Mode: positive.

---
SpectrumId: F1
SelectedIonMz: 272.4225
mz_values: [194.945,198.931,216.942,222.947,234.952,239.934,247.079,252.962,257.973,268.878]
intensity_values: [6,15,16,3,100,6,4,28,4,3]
Reads as inorganic or metal-containing ion. It comes off at 86 s.

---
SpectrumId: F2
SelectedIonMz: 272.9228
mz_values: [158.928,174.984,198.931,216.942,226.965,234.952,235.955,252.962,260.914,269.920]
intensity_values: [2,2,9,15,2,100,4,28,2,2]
Reads as inorganic or metal-containing ion. It comes off at 24 s.

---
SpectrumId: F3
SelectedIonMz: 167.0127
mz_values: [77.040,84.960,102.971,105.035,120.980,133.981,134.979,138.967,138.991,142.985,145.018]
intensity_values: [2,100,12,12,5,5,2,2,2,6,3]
Reads as inorganic or metal-containing ion. It comes off at 173 s.

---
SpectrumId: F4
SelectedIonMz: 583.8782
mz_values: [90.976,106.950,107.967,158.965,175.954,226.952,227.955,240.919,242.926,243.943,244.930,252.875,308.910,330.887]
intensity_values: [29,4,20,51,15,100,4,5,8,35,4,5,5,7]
Reads as inorganic or metal-containing ion. It comes off at 729 s.

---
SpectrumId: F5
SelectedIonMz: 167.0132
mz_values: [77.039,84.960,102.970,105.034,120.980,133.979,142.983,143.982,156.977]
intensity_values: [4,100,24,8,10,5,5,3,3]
Reads as inorganic or metal-containing ion. It comes off at 228 s.

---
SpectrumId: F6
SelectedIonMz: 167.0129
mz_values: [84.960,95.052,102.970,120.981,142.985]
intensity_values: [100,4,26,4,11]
Reads as inorganic or metal-containing ion. It comes off at 298 s.

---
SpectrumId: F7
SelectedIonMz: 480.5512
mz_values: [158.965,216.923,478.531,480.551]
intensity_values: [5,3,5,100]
Best ion formula, uncertain: C33H70N+. It comes off at 675 s.

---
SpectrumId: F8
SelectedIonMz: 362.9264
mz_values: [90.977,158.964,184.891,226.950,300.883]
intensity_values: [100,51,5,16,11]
Reads as inorganic or metal-containing ion. It comes off at 576 s.

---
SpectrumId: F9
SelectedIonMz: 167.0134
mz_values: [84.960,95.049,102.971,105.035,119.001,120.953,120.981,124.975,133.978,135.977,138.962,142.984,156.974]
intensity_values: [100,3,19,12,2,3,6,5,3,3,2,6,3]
Reads as inorganic or metal-containing ion. It comes off at 33 s.

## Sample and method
Sample origin: Homo sapiens
Acquired on: impact
Study design: Fecal metabolomics of children and adolescents with type 1 diabetes compared with healthy controls. Stool extracts were analysed by untargeted LC-MS/MS, with solvent, resuspension and no-injection blanks and standard mixes as controls.
Method: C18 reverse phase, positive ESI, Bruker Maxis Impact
Clinical group: healthy
Extract: methanol-water (1:1)
Material: feces
Title: SEED Grants - - Fecal
Accession: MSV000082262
